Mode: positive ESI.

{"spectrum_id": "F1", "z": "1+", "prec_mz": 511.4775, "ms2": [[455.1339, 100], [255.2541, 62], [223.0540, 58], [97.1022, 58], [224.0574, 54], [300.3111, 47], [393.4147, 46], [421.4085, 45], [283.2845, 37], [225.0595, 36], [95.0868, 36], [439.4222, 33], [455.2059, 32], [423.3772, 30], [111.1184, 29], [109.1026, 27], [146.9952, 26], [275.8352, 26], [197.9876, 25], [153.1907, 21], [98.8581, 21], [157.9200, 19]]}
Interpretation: Fragments with one fitting formula: 111.1184 C8H15+, 109.1026 C8H13+, 97.1022 C7H13+, 95.0868 C7H11+. RT = 61.3 min

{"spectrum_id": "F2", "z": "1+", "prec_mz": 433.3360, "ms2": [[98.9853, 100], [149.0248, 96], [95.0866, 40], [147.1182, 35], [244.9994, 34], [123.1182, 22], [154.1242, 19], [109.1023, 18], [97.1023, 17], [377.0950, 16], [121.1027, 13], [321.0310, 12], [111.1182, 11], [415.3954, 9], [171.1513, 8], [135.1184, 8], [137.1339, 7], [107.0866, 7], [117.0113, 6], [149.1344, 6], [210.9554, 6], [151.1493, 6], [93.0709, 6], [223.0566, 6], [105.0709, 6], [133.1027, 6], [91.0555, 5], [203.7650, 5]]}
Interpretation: Fragments with one fitting formula: 149.1344 C11H17+, 111.1182 C8H15+, 97.1023 C7H13+, 91.0555 C7H7+. RT = 61.3 min

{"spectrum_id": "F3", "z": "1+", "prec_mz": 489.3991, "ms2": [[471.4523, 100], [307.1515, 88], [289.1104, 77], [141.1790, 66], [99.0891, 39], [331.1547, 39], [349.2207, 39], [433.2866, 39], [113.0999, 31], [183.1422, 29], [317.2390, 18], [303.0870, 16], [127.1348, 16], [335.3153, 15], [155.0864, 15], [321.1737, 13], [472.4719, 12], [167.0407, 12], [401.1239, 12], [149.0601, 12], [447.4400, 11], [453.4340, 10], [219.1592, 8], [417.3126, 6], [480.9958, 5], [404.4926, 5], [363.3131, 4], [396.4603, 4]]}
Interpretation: Ion formula C31H53O4+; adduct and structure open. This scan alone may not settle the call. Much of the strong signal is not assigned to this ion. RT = 61.4 min

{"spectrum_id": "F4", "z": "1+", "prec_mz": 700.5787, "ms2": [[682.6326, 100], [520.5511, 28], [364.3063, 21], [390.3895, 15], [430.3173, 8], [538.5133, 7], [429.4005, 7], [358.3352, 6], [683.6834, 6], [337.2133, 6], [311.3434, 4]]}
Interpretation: Tentative composition C40H78NO8+. This scan alone may not settle the call. Much of the strong signal is not assigned to this ion. RT = 61.4 min

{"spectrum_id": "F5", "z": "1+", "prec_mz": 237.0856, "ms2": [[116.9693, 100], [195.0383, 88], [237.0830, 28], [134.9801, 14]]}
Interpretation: Likely calcium adduct ion: CaC8H21O3S+. RT = 61.4 min

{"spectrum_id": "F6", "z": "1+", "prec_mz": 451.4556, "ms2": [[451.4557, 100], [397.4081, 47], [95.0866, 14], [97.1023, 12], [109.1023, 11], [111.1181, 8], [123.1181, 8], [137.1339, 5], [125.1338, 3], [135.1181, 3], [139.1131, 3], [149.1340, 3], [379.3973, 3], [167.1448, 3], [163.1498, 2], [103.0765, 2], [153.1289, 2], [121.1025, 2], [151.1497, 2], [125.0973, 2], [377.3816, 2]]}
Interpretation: Formula candidates: C30H59O2+ (score 0.53, explains 100%). If C30H59O2+: main product ions: 397.4081 C26H53O2+, 379.3973 C26H51O+, 377.3816 C26H49O+, 167.1448 C11H19O+, 163.1498 C12H19+, 153.1289 C10H17O+, 151.1497 C11H19+, 149.1340 C11H17+, 139.1131 C9H15O+, 137.1339 C10H17+, 135.1181 C10H15+, 125.1338 C9H17+, 125.0973 C8H13O+, 123.1181 C9H15+, 121.1025 C9H13+, 111.1181 C8H15+, 109.1023 C8H13+, 103.0765 C5H11O2+, 97.1023 C7H13+, 95.0866 C7H11+. RT = 61.4 min

{"spectrum_id": "F7", "z": "1+", "prec_mz": 605.3220, "ms2": [[335.1814, 100], [549.2839, 59], [279.1179, 42], [271.2083, 38, "C19H27O+"], [493.1997, 24, "C25H35O6P2+ loss of C8H16"], [297.1243, 14], [241.1209, 12], [215.1305, 9], [223.0298, 9, "C7H13O4P2+"], [243.2032, 5], [353.1997, 5], [159.0686, 5], [437.1596, 4]]}
Interpretation: [M+H]+ of C33H50O6P2, probably Bis (2,4-di-tert-butylphenyl) pentaerythritol diphosphite, CC(C)(C)c1ccc(OP2OCC3(CO2)COP(Oc2ccc(C(C)(C)C)cc2C(C)(C)C)OC3)c(C(C)(C)C)c1. Class: Benzene and substituted derivatives. This scan alone may not settle the call. RT = 61.5 min.
Chance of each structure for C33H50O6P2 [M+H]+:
  Bis (2,4-di-tert-butylphenyl) pentaerythritol diphosphite, CC(C)(C)c1ccc(OP2OCC3(CO2)COP(Oc2ccc(C(C)(C)C)cc2C(C)(C)C)OC3)c(C(C)(C)C)c1 (73%)
  none of these (27%)

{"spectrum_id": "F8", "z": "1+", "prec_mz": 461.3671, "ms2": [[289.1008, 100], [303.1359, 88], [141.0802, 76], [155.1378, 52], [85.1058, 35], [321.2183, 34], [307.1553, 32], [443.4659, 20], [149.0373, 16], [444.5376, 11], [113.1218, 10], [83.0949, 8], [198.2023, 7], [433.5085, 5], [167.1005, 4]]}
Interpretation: Tentative composition C29H49O4+. This scan alone may not settle the call. Much of the strong signal is not assigned to this ion. RT = 61.5 min

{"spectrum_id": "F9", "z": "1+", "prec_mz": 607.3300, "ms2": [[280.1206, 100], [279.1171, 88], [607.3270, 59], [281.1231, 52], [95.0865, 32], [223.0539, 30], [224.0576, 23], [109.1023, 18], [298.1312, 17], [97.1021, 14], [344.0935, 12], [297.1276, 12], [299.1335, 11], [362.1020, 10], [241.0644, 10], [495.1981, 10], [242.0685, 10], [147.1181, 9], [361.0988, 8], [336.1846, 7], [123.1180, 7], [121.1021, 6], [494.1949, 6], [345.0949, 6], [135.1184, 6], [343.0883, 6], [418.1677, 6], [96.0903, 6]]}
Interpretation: Tentative composition C33H51O6P2+. The selected precursor is its M+2 isotope peak. RT = 61.7 min

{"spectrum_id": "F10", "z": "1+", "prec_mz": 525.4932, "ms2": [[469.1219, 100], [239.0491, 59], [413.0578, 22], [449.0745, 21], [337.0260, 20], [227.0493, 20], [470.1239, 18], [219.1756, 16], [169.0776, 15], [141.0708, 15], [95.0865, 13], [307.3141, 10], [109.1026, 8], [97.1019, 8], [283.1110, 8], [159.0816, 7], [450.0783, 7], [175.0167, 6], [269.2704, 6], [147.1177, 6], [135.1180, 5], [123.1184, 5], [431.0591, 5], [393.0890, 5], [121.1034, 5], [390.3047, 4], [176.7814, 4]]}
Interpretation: Fragments with one fitting formula: 123.1184 C9H15+, 109.1026 C8H13+, 97.1019 C7H13+. RT = 61.8 min

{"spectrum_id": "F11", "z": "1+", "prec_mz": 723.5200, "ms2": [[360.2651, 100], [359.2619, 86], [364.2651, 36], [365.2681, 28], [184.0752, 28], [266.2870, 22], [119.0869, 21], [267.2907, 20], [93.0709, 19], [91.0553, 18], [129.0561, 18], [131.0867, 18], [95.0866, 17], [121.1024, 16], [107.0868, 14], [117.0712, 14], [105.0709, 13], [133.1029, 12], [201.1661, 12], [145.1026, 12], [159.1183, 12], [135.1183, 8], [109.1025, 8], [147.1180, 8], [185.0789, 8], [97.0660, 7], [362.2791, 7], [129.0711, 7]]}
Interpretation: Ion formula C41H73NO7P+; adduct and structure open. Class: Glycerophospholipids. The selected precursor is its M+1 isotope peak. RT = 62.1 min

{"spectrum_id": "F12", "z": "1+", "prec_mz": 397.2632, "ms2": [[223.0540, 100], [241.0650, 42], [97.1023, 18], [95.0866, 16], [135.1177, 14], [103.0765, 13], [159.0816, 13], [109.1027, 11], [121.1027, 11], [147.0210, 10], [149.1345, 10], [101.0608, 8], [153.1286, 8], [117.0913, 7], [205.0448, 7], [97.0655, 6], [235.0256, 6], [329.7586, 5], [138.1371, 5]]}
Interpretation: Fragments with one fitting formula: 149.1345 C11H17+, 109.1027 C8H13+, 97.1023 C7H13+. RT = 62.1 min

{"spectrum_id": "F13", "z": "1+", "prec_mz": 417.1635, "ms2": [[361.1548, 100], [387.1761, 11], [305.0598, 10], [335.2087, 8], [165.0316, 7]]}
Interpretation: Ion formula C19H31O6P2+; adduct and structure open. This scan alone may not settle the call. Much of the strong signal is not assigned to this ion. RT = 62.2 min

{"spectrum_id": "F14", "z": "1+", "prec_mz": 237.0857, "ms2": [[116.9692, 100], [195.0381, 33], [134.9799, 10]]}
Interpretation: Likely calcium adduct ion: CaC8H21O3S+. RT = 62.5 min

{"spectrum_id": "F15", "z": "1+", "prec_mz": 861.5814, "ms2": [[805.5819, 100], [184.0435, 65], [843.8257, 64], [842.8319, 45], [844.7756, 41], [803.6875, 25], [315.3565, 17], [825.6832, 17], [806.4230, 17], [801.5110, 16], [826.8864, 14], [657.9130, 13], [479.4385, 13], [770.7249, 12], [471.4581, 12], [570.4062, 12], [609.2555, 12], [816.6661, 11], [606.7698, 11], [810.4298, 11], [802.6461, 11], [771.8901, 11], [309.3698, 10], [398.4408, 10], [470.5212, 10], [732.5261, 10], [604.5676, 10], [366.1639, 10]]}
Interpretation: Tentative composition C48H82N2O9P+. This scan alone may not settle the call. RT = 62.6 min

{"spectrum_id": "F16", "z": "1+", "prec_mz": 395.3928, "ms2": [[395.3924, 100, "C26H51O2+ precursor"], [341.3455, 65, "C22H45O2+ loss of C4H6"], [95.0867, 12, "C7H11+"], [109.1025, 10, "C8H13+"], [97.1024, 10, "C7H13+"], [123.1183, 7, "C9H15+"], [111.1182, 6, "C8H15+"], [323.3347, 6, "C22H43O+ loss of C4H8O"], [342.3489, 4], [137.1340, 4, "C10H17+"], [125.1339, 3, "C9H17+"], [305.3237, 3, "C22H41+ loss of C4H10O2"], [103.0766, 3, "C5H11O2+"], [139.1133, 3, "C9H15O+"]]}
Interpretation: Tentative composition C26H51O2+. RT = 62.6 min

{"spectrum_id": "F17", "z": "1+", "prec_mz": 586.4449, "ms2": [[474.3179, 100, "C28H45NO3P+ loss of C8H16"], [418.2551, 34, "C24H37NO3P+ loss of C12H24"], [530.3816, 16, "C32H53NO3P+ loss of C4H8"], [362.1918, 7, "C20H29NO3P+"]]}
Interpretation: C36H61NO3P+; most likely C36H60NO3P as [M+H]+. No structure assigned. Class: Benzene and substituted derivatives. RT = 63.0 min.
Chance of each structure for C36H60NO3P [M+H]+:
  CCCCN(CCCC)P(=O)(Oc1ccc(C(C)(C)C)cc1C(C)(C)C)Oc1ccc(C(C)(C)C)cc1C(C)(C)C (in silico) (11%)
  CC(C)(C)c1cc(C(C)(C)C)c(OP(N)(=O)Oc2c(C(C)(C)C)cc(C(C)(C)C)cc2C(C)(C)C)c(C(C)(C)C)c1 (in silico) (3%)
  none of these (86%)

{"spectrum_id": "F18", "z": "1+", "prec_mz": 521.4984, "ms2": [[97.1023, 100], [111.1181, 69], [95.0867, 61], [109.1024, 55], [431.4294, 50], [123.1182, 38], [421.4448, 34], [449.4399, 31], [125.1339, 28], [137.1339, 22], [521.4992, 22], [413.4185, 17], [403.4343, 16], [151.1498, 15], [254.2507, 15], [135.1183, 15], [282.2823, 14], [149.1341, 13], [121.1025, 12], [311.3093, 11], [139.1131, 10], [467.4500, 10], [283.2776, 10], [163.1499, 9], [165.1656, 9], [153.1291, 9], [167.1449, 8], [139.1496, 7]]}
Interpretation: Fragments with one fitting formula: 139.1496 C10H19+, 125.1339 C9H17+, 111.1181 C8H15+, 97.1023 C7H13+. Formula candidates: C34H65O3+ (score 0.25, explains 86%). RT = 63.0 min

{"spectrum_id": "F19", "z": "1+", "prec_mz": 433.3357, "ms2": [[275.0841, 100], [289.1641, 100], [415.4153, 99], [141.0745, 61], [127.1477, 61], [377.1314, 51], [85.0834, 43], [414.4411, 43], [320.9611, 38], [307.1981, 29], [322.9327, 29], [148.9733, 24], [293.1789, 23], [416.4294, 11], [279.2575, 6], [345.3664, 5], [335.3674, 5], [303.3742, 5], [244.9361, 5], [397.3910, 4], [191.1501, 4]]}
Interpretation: Tentative composition C27H45O4+. This scan alone may not settle the call. Much of the strong signal is not assigned to this ion. RT = 63.1 min

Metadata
Organism or sample type: Mus musculus
MS platform: LTQ Orbitrap Velos
Preparation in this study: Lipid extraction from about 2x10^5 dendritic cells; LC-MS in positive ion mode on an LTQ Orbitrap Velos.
Run details: treatment: untreated; time: 0 h; method: lipidomics, positive mode, LTQ Orbitrap Velos; material: dendritic cells
Study: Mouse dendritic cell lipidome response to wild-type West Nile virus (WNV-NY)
